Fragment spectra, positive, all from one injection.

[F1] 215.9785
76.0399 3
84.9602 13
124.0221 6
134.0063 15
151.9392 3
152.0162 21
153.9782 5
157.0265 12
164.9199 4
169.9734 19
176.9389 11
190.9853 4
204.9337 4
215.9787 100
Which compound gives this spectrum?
[M+H]+ of C7H5NO3S2, probably 2-Benzothiazolesulfonic acid, O=S(=O)(O)c1nc2ccccc2s1. Likely class: Benzothiazoles. RT 98 s.
Structure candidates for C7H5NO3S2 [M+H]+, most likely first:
2-Benzothiazolesulfonic acid, O=S(=O)(O)c1nc2ccccc2s1, p=81%
something else, p=19%
Assigned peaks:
124.0221 C6H6NS+ (CO3S lost)
134.0063 C7H4NS+ (*c1nc2ccccc2s1)
152.0162 C7H6NOS+ (O2S lost)
153.9782 C6H4NS2+ (CH2O3 lost)
169.9734 C6H4NOS2+ (CH2O2 lost)
215.9787 C7H6NO3S2+ (precursor)

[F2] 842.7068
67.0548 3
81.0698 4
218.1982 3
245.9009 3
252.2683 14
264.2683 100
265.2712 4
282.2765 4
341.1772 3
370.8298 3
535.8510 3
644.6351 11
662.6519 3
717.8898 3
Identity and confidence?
Likely the lipid HexCer 43:1;O3 (C49H95NO9, [M+H]+). RT 380 s.
Assigned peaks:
252.2683 C17H34N+
264.2683 C18H34N+
644.6351 C43H82NO2+

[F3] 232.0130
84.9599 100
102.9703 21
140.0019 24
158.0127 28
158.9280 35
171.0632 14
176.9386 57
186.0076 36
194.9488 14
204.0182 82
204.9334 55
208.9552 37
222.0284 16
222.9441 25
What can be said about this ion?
Neutral losses: CO to 204.0182, CH2O2 to 186.0076, C2H2O3 to 158.0127, C5H7NO3 to 102.9703. RT 22 s.

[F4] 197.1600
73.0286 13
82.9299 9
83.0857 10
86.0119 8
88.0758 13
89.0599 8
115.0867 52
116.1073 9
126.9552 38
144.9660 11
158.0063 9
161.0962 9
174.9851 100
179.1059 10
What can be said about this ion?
No confident match or formula. RT 82 s.

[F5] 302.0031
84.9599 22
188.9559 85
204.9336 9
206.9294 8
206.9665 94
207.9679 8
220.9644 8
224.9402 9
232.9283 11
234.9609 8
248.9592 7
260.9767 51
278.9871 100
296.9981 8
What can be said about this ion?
Likely inorganic or metal-containing ion. RT 19 s.

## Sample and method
Source given for the study: environmental samples
Instrument: Q Exactive
Preparation in this study: C18 reversed-phase UHPLC on a Thermo Q Exactive, positive-mode data-dependent LC-MS/MS.
Method: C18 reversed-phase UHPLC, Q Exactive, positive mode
Title: EMP 500 Metabolomics
Repository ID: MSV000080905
